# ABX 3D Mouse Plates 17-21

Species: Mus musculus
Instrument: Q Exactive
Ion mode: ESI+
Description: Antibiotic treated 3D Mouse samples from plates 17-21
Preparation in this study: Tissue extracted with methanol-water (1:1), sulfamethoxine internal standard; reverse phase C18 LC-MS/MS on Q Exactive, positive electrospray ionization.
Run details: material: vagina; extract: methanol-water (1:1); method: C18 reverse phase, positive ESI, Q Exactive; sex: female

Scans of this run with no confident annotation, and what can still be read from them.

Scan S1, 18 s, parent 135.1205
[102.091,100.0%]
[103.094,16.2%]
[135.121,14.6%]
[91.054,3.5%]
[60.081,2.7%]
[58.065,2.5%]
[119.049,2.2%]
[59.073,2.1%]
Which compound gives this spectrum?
Tentative composition C6H16NO2+. What was isolated is the M+1 isotope of that ion.

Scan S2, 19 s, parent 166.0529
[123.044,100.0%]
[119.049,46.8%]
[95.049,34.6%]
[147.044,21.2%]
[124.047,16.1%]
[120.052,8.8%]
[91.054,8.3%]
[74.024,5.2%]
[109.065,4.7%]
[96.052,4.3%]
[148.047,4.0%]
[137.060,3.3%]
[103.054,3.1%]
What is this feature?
Ion formula C5H12NO3S+; adduct and structure open. A better scan would help confirm this. Some main peaks are unassigned, so the spectrum may be mixed.

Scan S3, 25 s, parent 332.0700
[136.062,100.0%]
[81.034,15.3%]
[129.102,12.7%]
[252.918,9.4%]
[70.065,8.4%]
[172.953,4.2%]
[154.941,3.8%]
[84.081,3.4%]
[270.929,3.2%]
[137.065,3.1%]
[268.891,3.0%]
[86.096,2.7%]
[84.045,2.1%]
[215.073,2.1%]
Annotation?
Fragments with one fitting formula: 136.062 C5H6N5+, 129.102 C6H13N2O+, 81.034 C5H5O+, 70.065 C4H8N+. Commonly read as 136.062 (protonated adenine), though other structures fit.

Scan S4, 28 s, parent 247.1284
[72.081,100.0%] C4H10N+
[118.086,61.2%] C5H12NO2+
[84.044,37.3%] C4H6NO+
[70.065,18.8%] C4H8N+
[130.050,18.1%] C5H8NO3+
[184.096,15.6%] C9H14NO3+
[86.096,14.9%] C5H12N+
[84.081,14.1%] C5H10N+
[173.074,12.0%]
[230.081,11.0%]
[156.102,6.1%] C8H14NO2+
[223.893,5.8%]
[230.102,5.2%] C10H16NO5+
[60.081,5.2%] C3H10N+
[143.027,5.1%]
[145.079,4.8%]
[144.080,4.7%]
[85.028,4.7%] C4H5O2+
[98.984,4.6%]
[219.081,4.2%]
[129.102,4.1%] C6H13N2O+
[201.017,4.0%]
[202.085,3.8%]
[148.060,3.7%]
[229.097,3.4%]
[210.018,3.3%]
[183.111,3.2%]
[70.069,2.7%]
Best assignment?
[M+H]+ of C10H18N2O5; best candidate, uncertain: gamma-glutamylvaline, CC(C)C(NC(=O)CCC(N)C(=O)O)C(=O)O. Likely class: Carboxylic acids and derivatives.
Possible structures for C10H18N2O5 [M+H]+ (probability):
- gamma-glutamylvaline, CC(C)C(NC(=O)CCC(N)C(=O)O)C(=O)O, p=0.67
- 2-amino-5-[[(1S)-1-carboxybutyl]amino]-5-oxopentanoic acid, CCCC(NC(=O)CCC(N)C(=O)O)C(=O)O, p=0.04
- none of these, p=0.29

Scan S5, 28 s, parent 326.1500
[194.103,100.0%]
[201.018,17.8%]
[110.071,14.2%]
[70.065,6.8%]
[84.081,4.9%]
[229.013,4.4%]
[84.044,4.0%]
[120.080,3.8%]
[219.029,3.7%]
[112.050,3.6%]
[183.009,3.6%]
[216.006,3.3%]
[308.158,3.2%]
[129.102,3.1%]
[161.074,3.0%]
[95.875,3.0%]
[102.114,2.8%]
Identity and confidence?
Fragments with one fitting formula: 110.071 C5H8N3+, 70.065 C4H8N+.

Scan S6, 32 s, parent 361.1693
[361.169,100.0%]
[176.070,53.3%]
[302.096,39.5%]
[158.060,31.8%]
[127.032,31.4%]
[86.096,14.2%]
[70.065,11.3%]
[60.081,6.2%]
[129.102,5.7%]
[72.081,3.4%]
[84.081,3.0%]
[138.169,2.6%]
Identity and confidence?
Tentative formulas, best first: C18H25N4O2S+ (96% of fragment height). Precursor loses C3H9N to 302.096. Fragments with one fitting formula: 129.102 C6H13N2O+, 86.096 C5H12N+, 84.081 C5H10N+, 72.081 C4H10N+, 70.065 C4H8N+, 60.081 C3H10N+. Commonly read as 86.096 (leucine or isoleucine immonium), 70.065 (proline immonium), though other structures fit.

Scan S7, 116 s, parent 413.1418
[136.062,100.0%] C5H6N5+ protonated adenine
[281.099,67.7%] C10H13N6O4+ from *n1cnc2c(NC(=O)NC(C(=O)O)C(C)O)ncnc21
[162.041,66.6%] C6H4N5O+
[120.066,17.7%] C4H10NO3+ from *NC(C(=O)O)C(C)O
[70.066,6.1%] C4H8N+
[176.844,4.7%]
[114.082,4.6%]
[229.043,4.5%]
[96.093,4.3%]
Best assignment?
[M+H]+ of C15H20N6O8, probably N6-Threonylcarbamoyladenosine, CC(O)C(NC(=O)Nc1ncnc2c1ncn2C1OC(CO)C(O)C1O)C(=O)O. Likely class: Purine nucleosides.
Possible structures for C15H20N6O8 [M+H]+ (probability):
- N6-Threonylcarbamoyladenosine, CC(O)C(NC(=O)Nc1ncnc2c1ncn2C1OC(CO)C(O)C1O)C(=O)O, p=0.76
- none of these, p=0.24

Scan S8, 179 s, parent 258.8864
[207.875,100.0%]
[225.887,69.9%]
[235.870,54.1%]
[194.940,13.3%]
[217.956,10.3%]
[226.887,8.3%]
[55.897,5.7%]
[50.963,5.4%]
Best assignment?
Likely iron adduct ion: Fe2C4H5NO5+.

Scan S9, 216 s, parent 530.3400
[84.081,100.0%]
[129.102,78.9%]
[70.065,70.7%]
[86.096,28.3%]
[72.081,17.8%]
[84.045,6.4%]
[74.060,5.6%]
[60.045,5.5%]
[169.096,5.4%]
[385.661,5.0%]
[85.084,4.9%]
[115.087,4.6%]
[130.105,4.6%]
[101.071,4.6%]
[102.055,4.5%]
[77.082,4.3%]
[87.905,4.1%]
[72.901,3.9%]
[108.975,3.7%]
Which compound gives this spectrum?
Tentative formulas, best first: C30H48N3O3S+ (75% of fragment height). Fragments with one fitting formula: 129.102 C6H13N2O+, 86.096 C5H12N+, 84.081 C5H10N+, 84.045 C4H6NO+, 74.060 C3H8NO+, 72.081 C4H10N+, 70.065 C4H8N+, 60.045 C2H6NO+. Commonly read as 86.096 (leucine or isoleucine immonium), 84.081 (lysine or pipecolate immonium), 70.065 (proline immonium), though other structures fit.

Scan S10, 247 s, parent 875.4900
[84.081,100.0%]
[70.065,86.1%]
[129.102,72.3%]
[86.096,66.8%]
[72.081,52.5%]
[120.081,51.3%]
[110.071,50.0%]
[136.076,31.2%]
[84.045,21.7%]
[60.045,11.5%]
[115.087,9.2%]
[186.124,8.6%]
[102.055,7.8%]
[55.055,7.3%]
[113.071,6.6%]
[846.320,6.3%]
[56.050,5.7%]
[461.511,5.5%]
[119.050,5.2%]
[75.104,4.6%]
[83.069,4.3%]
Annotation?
Fragments with one fitting formula: 136.076 C8H10NO+, 129.102 C6H13N2O+, 120.081 C8H10N+, 115.087 C5H11N2O+, 113.071 C5H9N2O+, 110.071 C5H8N3+, 102.055 C4H8NO2+, 86.096 C5H12N+, 84.081 C5H10N+, 84.045 C4H6NO+, 72.081 C4H10N+, 70.065 C4H8N+, 60.045 C2H6NO+, 56.050 C3H6N+, 55.055 C4H7+. Commonly read as 136.076 (tyrosine immonium), 120.081 (phenylalanine immonium), 110.071 (histidine immonium), though other structures fit.

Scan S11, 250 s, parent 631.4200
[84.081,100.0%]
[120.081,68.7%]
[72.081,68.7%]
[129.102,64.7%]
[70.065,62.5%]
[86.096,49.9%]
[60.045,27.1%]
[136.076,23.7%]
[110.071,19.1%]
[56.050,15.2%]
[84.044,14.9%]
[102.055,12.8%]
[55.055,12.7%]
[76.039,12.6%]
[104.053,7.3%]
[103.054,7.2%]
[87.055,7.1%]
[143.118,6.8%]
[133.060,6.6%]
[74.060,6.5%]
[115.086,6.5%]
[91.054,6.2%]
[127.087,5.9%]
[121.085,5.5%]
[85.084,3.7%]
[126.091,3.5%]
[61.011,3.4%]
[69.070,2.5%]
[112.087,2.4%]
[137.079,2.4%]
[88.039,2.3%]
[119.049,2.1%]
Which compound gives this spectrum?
Fragments with one fitting formula: 143.118 C7H15N2O+, 136.076 C8H10NO+, 129.102 C6H13N2O+, 127.087 C6H11N2O+, 120.081 C8H10N+, 115.086 C5H11N2O+, 110.071 C5H8N3+, 103.054 C8H7+, 102.055 C4H8NO2+, 91.054 C7H7+, 87.055 C3H7N2O+, 86.096 C5H12N+, 84.081 C5H10N+, 84.044 C4H6NO+, 76.039 C2H6NO2+, 74.060 C3H8NO+, 72.081 C4H10N+, 70.065 C4H8N+, 60.045 C2H6NO+, 56.050 C3H6N+, 55.055 C4H7+. Commonly read as 136.076 (tyrosine immonium), 120.081 (phenylalanine immonium), 110.071 (histidine immonium), though other structures fit.

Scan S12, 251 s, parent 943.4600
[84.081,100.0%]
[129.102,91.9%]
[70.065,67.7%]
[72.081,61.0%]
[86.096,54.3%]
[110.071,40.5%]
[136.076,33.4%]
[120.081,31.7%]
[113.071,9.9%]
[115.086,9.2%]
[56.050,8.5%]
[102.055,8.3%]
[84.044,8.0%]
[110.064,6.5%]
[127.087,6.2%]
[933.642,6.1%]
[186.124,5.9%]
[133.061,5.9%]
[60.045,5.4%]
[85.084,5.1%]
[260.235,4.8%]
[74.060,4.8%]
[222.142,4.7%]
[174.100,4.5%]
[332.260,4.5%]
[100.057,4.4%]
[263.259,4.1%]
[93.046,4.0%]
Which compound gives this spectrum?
Fragments with one fitting formula: 136.076 C8H10NO+, 129.102 C6H13N2O+, 127.087 C6H11N2O+, 120.081 C8H10N+, 115.086 C5H11N2O+, 113.071 C5H9N2O+, 110.071 C5H8N3+, 102.055 C4H8NO2+, 86.096 C5H12N+, 84.081 C5H10N+, 84.044 C4H6NO+, 72.081 C4H10N+, 70.065 C4H8N+, 60.045 C2H6NO+, 56.050 C3H6N+. Commonly read as 136.076 (tyrosine immonium), 120.081 (phenylalanine immonium), 110.071 (histidine immonium), though other structures fit.

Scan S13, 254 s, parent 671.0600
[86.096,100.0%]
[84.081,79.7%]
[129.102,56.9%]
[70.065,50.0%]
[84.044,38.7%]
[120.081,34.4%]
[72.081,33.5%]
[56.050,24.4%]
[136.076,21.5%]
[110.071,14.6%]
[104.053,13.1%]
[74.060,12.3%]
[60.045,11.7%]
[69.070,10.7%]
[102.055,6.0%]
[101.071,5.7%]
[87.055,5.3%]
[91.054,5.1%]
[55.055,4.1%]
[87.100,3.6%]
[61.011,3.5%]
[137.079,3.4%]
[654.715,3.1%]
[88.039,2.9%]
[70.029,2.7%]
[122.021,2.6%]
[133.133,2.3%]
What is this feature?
Fragments with one fitting formula: 136.076 C8H10NO+, 129.102 C6H13N2O+, 120.081 C8H10N+, 110.071 C5H8N3+, 102.055 C4H8NO2+, 101.071 C4H9N2O+, 91.054 C7H7+, 87.055 C3H7N2O+, 86.096 C5H12N+, 84.081 C5H10N+, 84.044 C4H6NO+, 74.060 C3H8NO+, 72.081 C4H10N+, 70.065 C4H8N+, 69.070 C5H9+, 60.045 C2H6NO+, 56.050 C3H6N+. Commonly read as 136.076 (tyrosine immonium), 120.081 (phenylalanine immonium), 86.096 (leucine or isoleucine immonium), though other structures fit.

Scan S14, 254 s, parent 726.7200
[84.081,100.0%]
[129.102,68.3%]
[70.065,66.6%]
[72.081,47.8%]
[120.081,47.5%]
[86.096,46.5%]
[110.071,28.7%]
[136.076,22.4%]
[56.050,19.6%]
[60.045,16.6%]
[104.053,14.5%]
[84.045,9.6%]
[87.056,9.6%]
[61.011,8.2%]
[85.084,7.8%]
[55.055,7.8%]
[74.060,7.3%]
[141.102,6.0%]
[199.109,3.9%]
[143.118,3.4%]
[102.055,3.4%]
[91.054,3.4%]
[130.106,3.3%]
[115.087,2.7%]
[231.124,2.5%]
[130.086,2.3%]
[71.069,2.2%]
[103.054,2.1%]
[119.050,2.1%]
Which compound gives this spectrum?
Fragments with one fitting formula: 136.076 C8H10NO+, 129.102 C6H13N2O+, 120.081 C8H10N+, 110.071 C5H8N3+, 87.056 C3H7N2O+, 86.096 C5H12N+, 84.081 C5H10N+, 84.045 C4H6NO+, 74.060 C3H8NO+, 72.081 C4H10N+, 70.065 C4H8N+, 60.045 C2H6NO+, 56.050 C3H6N+. Commonly read as 136.076 (tyrosine immonium), 120.081 (phenylalanine immonium), 110.071 (histidine immonium), though other structures fit.

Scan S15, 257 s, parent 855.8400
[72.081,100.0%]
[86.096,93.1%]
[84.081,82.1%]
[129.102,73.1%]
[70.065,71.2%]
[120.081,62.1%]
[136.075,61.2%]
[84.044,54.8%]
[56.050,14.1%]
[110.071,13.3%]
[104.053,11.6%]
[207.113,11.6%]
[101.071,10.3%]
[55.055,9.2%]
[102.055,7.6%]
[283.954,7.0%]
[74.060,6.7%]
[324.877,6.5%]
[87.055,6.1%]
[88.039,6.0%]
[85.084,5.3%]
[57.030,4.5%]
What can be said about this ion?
Fragments with one fitting formula: 136.075 C8H10NO+, 129.102 C6H13N2O+, 120.081 C8H10N+, 110.071 C5H8N3+, 102.055 C4H8NO2+, 101.071 C4H9N2O+, 88.039 C3H6NO2+, 87.055 C3H7N2O+, 86.096 C5H12N+, 84.081 C5H10N+, 84.044 C4H6NO+, 74.060 C3H8NO+, 72.081 C4H10N+, 70.065 C4H8N+, 56.050 C3H6N+, 55.055 C4H7+. Commonly read as 136.075 (tyrosine immonium), 120.081 (phenylalanine immonium), 86.096 (leucine or isoleucine immonium), though other structures fit.

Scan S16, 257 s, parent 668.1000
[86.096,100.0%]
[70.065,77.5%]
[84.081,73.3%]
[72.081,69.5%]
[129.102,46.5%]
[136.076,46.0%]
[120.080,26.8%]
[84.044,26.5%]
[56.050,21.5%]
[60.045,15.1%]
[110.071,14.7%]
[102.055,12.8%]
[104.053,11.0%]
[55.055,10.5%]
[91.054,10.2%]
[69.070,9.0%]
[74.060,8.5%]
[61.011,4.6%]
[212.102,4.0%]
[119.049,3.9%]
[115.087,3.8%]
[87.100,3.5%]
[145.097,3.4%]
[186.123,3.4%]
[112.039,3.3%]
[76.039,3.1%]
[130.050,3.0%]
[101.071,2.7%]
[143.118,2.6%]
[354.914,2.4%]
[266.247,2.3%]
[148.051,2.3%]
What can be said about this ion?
Fragments with one fitting formula: 136.076 C8H10NO+, 129.102 C6H13N2O+, 120.080 C8H10N+, 110.071 C5H8N3+, 102.055 C4H8NO2+, 91.054 C7H7+, 86.096 C5H12N+, 84.081 C5H10N+, 84.044 C4H6NO+, 74.060 C3H8NO+, 72.081 C4H10N+, 70.065 C4H8N+, 69.070 C5H9+, 60.045 C2H6NO+, 56.050 C3H6N+. Commonly read as 136.076 (tyrosine immonium), 120.080 (phenylalanine immonium), 86.096 (leucine or isoleucine immonium), though other structures fit.
